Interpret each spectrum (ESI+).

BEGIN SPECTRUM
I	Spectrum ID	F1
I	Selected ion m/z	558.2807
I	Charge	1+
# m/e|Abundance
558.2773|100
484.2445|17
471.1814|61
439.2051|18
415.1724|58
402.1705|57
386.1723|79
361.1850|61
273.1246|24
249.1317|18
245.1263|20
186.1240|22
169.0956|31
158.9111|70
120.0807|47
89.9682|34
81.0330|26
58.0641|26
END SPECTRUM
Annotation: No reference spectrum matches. No confident formula. Small ions: 120.0807 C8H10N+, 58.0641 C3H8N+. Often a marker: 120.0807 (phenylalanine immonium); isomers are possible. RT = 9.2 min

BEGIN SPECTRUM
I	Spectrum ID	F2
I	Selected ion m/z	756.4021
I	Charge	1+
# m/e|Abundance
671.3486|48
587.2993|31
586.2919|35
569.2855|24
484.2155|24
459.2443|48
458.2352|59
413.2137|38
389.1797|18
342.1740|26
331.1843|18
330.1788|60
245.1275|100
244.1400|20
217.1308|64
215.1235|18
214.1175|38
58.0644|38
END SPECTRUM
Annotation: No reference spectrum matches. No confident formula. Small ions: 58.0644 C3H8N+. RT = 9.9 min

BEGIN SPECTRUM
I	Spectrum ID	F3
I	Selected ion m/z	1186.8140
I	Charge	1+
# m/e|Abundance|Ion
1186.8077|34|C61H108N11O12+ precursor
928.6130|15|
731.4797|20|
730.4739|34|
649.4119|15|
632.4068|15|
631.4058|19|
618.3972|21|
617.3918|100|
600.3792|17|
599.3795|62|
532.3368|19|
514.3311|26|
460.2788|18|
403.2578|35|
208.1330|91|C12H18NO2+
180.1368|29|C9H16N4+•
174.1600|13|C8H20N3O+
END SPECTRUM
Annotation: Likely formula C61H107N11O12 ([M+H]+, ion C61H108N11O12+). Likely class: Peptidomimetics. RT = 9.1 min

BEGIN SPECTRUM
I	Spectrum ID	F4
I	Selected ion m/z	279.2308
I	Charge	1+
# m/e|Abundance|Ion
129.0691|5|C10H9+
107.0855|3|
93.0696|21|C7H9+
91.0527|16|
81.0705|41|C6H9+
80.0575|3|
79.0532|54|C6H7+
77.0391|9|C6H5+
70.0726|4|
69.0696|3|
68.0575|15|
67.0543|100|C5H7+
66.0448|6|
65.0389|12|C5H5+
55.0540|23|C4H7+
53.0382|22|C4H5+
END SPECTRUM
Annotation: Likely formula C18H30O2 ([M+H]+, ion C18H31O2+). Likely class: Fatty Acyls. RT = 9.4 min

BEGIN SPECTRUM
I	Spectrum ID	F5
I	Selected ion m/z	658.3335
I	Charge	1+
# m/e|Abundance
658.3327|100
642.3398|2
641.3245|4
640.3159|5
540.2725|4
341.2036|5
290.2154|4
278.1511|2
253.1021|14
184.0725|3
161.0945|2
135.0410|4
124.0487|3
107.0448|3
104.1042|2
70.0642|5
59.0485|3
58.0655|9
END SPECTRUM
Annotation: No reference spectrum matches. No confident formula. Small ions: 70.0642 C4H8N+, 59.0485 C3H7O+, 58.0655 C3H8N+. Often a marker: 70.0642 (proline immonium); isomers are possible. RT = 9.1 min

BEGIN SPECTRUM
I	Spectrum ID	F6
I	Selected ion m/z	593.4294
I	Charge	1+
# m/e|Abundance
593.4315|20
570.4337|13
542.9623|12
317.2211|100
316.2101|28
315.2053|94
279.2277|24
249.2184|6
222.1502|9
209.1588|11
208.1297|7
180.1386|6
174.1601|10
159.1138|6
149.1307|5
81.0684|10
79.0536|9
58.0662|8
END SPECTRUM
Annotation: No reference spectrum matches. No confident formula. Small ions: 174.1601 C8H20N3O+, 79.0536 C6H7+. RT = 9.2 min

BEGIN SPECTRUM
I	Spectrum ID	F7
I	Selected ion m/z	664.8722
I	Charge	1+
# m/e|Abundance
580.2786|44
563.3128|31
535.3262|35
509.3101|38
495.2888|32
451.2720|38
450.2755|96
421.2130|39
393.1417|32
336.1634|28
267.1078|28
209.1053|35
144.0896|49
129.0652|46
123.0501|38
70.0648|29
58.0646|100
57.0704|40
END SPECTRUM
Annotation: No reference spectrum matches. No confident formula. Small ions: 129.0652 C5H9N2O2+, 70.0648 C4H8N+, 58.0646 C3H8N+, 57.0704 C4H9+. Often a marker: 70.0648 (proline immonium); isomers are possible. RT = 8.8 min

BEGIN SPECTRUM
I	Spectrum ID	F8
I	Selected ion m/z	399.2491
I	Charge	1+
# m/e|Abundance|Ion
221.1203|14|
180.0631|5|
140.9156|10|
108.0806|23|
98.9849|7|H4O4P+
84.0428|19|
80.9730|9|H2O3P+
67.0199|21|
58.0651|47|
57.0694|93|C4H9+
55.0544|100|C4H7+
END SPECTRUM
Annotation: [M+H]+ of C18H39O7P; best candidate, uncertain: Tri(butoxyethyl)phosphate, CCCCOCCOP(=O)(OCCOCCCC)OCCOCCCC. RT = 9.7 min.
Structure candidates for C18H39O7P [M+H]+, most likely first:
  Tri(butoxyethyl)phosphate, CCCCOCCOP(=O)(OCCOCCCC)OCCOCCCC (54%)
  tris[2-(2-methylpropoxy)ethyl] phosphate, CC(C)COCCOP(=O)(OCCOCC(C)C)OCCOCC(C)C (10%)
  something else (36%)

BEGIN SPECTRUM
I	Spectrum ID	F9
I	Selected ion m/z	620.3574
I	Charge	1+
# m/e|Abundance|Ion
620.3564|12|C37H50NO7+ precursor
520.2988|4|
518.2924|9|C32H40NO5+
500.2750|3|
429.2188|4|
428.2206|3|
234.1376|4|
233.1368|12|
232.1323|100|C14H18NO2+
214.1220|9|C14H16NO+
196.1109|4|C14H14N+
97.0647|5|C6H9O+
END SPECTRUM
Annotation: Ion formula probably C37H50NO7+. RT = 9.6 min

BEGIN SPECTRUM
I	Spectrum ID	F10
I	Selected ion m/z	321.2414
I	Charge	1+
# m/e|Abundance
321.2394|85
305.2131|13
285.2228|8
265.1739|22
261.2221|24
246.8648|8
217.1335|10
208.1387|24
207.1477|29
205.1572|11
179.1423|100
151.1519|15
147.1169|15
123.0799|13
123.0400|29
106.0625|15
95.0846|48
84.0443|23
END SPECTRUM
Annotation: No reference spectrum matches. No confident formula. Small ions: 147.1169 C11H15+, 95.0846 C7H11+, 84.0443 C4H6NO+. Often a marker: 84.0443 (glutamate or glutamine fragment); isomers are possible. RT = 9.6 min

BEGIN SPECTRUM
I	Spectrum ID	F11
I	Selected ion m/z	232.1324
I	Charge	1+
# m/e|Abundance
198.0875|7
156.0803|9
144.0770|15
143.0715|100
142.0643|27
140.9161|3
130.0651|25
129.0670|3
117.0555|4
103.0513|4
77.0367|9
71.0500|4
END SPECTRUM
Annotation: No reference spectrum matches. No confident formula. Small ions: 156.0803 C11H10N+, 142.0643 C10H8N+, 130.0651 C9H8N+. Often a marker: 130.0651 (indole methylene); isomers are possible. RT = 8.8 min

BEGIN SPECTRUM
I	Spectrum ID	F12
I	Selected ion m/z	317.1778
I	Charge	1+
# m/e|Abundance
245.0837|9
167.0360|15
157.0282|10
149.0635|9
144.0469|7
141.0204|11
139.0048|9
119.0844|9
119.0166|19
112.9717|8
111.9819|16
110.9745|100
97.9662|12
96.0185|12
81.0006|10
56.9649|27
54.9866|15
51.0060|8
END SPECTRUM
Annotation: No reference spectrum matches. Candidate ion formulas, none certain: C16H29O4S+, score 0.18. Small ions: 96.0185 C3H2N3O+. RT = 9.4 min

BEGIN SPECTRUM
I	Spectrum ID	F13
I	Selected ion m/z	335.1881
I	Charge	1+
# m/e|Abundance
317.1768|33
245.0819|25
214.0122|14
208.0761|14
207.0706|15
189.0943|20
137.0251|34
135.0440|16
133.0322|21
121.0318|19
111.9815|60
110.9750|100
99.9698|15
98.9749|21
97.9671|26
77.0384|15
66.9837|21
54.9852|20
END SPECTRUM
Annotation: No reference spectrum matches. No confident formula. Neutral losses: H2O to 317.1768. Small ions: 77.0384 C6H5+. RT = 9.3 min

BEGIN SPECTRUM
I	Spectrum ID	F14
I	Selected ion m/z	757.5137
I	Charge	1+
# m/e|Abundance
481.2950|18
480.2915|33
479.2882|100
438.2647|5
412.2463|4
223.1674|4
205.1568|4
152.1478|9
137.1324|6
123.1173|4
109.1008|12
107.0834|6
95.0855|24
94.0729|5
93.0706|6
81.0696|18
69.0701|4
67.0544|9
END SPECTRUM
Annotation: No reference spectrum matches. No confident formula. Small ions: 137.1324 C10H17+, 109.1008 C8H13+, 95.0855 C7H11+, 93.0706 C7H9+, 81.0696 C6H9+, 67.0544 C5H7+. RT = 8.9 min

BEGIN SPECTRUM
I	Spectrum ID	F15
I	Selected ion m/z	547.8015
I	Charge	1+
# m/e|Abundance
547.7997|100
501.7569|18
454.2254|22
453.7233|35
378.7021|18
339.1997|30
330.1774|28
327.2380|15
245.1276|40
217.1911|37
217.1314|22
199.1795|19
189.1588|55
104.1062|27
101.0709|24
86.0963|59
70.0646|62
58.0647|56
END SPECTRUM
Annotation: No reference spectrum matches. No confident formula. Small ions: 104.1062 C5H14NO+, 101.0709 C4H9N2O+, 86.0963 C5H12N+, 70.0646 C4H8N+, 58.0647 C3H8N+. Often a marker: 104.1062 (choline), 86.0963 (leucine or isoleucine immonium), 70.0646 (proline immonium); isomers are possible. RT = 9.8 min

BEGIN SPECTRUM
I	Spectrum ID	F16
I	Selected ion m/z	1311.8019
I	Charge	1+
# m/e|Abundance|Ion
1238.7347|45|
1237.7324|100|C60H97N14O14+ (loss of C4H10O)
1236.7313|91|C61H98N13O14+ (loss of C3H9NO)
1073.6090|27|
1072.6118|54|
997.5919|25|
997.5494|36|
996.5941|61|
995.5933|95|
911.5370|22|
910.5364|35|
885.4632|27|
884.4606|31|
757.4037|37|
756.4024|97|
671.3503|47|
569.3665|49|
330.1801|31|
END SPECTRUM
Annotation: Ion formula probably C64H107N14O15+. RT = 9.8 min.
Structure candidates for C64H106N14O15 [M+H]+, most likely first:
  CCCCCCCCCC(=O)NC(C)(C)C(=O)N1CCCC1C(=O)NC(Cc1ccccc1)C(=O)NC(C)(C)C(=O)NC(CCC(N)=O)C(=O)NC(CCC(N)=O)C(=O)NC(C)(C)C(=O)NC(C)(C)C(=O)NC(CCC(N)=O)C(=O)NC(C)C(=O)NC(CO)CC(C)C (38%)
  something else (62%)

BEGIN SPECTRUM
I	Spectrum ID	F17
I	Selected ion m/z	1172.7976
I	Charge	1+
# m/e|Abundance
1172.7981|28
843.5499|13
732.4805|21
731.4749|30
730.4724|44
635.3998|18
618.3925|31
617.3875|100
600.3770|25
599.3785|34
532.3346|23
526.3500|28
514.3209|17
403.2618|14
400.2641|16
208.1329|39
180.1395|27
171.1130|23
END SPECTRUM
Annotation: Ion formula probably C60H106N11O12+. RT = 8.9 min

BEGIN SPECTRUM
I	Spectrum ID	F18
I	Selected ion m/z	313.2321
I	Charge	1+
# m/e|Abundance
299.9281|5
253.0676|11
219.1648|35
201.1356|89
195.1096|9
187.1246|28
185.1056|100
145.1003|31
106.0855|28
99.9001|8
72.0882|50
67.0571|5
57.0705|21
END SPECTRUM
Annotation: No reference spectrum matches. No confident formula. Small ions: 106.0855 C4H12NO2+, 57.0705 C4H9+. RT = 9.1 min

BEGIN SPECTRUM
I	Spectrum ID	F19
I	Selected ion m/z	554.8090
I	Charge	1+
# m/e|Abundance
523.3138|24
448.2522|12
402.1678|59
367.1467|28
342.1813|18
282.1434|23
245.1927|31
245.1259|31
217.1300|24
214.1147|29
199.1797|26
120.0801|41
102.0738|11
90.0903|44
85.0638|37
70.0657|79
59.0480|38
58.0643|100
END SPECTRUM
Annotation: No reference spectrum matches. No confident formula. Small ions: 120.0801 C8H10N+, 90.0903 C4H12NO+, 70.0657 C4H8N+, 58.0643 C3H8N+. Often a marker: 120.0801 (phenylalanine immonium), 70.0657 (proline immonium); isomers are possible. RT = 9.2 min

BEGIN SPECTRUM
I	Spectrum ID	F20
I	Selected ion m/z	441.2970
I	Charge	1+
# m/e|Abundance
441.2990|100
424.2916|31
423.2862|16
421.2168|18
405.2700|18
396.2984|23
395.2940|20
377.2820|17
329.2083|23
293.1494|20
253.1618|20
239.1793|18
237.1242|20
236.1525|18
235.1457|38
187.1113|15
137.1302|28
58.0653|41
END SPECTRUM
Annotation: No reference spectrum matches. No confident formula. Neutral losses: H2O to 423.2862, CH2O2 + H2O to 377.2820. Small ions: 58.0653 C3H8N+. RT = 9.3 min

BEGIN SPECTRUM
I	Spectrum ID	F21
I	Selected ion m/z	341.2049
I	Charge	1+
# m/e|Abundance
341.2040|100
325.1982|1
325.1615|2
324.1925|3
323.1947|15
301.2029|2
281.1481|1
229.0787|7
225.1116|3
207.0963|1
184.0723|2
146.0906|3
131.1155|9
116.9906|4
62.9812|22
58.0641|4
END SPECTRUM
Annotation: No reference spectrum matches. No confident formula. Neutral losses: H2O to 323.1947. Small ions: 58.0641 C3H8N+. RT = 9.3 min

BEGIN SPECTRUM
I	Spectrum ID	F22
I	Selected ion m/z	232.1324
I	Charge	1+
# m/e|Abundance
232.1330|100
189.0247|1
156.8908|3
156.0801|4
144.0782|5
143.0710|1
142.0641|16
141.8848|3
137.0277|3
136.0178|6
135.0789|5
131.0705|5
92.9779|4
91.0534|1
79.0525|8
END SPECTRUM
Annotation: Ion formula probably C14H18NO2+. RT = 9.7 min

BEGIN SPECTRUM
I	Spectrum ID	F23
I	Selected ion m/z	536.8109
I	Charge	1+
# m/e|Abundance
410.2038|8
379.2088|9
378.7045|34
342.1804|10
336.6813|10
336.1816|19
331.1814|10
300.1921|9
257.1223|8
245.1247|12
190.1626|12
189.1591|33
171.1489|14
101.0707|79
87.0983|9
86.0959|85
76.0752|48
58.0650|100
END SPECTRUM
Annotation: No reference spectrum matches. No confident formula. Small ions: 101.0707 C4H9N2O+, 86.0959 C5H12N+, 76.0752 C3H10NO+, 58.0650 C3H8N+. Often a marker: 86.0959 (leucine or isoleucine immonium); isomers are possible. RT = 9.8 min

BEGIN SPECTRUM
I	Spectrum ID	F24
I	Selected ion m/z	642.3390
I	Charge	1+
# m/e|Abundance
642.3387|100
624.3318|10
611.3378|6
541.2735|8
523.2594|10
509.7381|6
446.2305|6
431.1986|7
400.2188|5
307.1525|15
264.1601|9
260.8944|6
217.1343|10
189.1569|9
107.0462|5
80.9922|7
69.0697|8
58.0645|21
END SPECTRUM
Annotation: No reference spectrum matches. No confident formula. Small ions: 69.0697 C5H9+, 58.0645 C3H8N+. RT = 8.9 min

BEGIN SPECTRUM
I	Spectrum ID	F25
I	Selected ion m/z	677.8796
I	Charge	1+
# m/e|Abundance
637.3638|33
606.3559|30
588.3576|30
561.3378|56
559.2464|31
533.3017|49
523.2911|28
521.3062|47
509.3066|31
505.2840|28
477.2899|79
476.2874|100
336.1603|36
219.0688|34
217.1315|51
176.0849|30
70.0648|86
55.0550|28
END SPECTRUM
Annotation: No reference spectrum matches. No confident formula. Small ions: 70.0648 C4H8N+, 55.0550 C4H7+. Often a marker: 70.0648 (proline immonium); isomers are possible. RT = 9.5 min

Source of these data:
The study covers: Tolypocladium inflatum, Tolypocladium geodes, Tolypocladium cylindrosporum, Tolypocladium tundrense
Mass spectrometer: 6545 Q-TOF LC/MS
Preparation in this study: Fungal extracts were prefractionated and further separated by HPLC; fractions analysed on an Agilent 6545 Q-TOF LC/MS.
Study design: Prefractions and HPLC fractions from four Tolypocladium fungal species were analysed by LC-MS and molecular networking to find peptaibols and related peptides such as tolypocladamide. The runs include methanol blanks and successive fractionation steps of T. inflatum.
Title: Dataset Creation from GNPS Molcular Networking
